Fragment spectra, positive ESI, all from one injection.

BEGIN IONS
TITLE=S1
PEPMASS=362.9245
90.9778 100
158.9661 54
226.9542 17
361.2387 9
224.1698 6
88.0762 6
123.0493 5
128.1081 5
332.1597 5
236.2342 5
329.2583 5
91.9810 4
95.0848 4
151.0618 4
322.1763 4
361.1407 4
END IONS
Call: Likely inorganic or metal-containing ion. (p = 0.80). Retention time: 6.9 min.

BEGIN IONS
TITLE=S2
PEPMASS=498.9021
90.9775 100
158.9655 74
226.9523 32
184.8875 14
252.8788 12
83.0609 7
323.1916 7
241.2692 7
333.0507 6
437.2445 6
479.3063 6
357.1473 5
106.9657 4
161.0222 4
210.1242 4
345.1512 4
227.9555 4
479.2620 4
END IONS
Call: Likely salt cluster ion: C7H3O10F6Na6+. (p = 0.96). Retention time: 7.0 min.

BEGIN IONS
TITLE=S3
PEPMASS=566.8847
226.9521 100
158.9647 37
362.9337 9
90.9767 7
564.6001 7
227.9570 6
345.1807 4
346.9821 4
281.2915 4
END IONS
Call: Likely inorganic or metal-containing ion. (p = 0.80). Retention time: 7.0 min.

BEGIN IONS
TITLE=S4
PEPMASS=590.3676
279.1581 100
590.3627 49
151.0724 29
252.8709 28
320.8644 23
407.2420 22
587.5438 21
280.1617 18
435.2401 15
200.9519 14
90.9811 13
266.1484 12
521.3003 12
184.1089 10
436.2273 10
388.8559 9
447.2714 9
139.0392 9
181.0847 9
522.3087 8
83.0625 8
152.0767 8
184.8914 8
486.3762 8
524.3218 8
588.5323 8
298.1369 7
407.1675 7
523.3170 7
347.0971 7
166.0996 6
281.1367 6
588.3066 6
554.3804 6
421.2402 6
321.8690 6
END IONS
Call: Small ions: 139.0392 C7H7O3+. Formula: undetermined. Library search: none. Retention time: 7.0 min.

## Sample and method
Source: Prevotella sp. oral taxon 472
Mass spectrometer: maXis
Extract: methanol
Medium: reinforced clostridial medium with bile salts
Strain: Prevotella sp. F0295
Time: 72 h anaerobic incubation
Method: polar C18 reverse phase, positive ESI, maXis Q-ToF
Material: bacterial culture
Project: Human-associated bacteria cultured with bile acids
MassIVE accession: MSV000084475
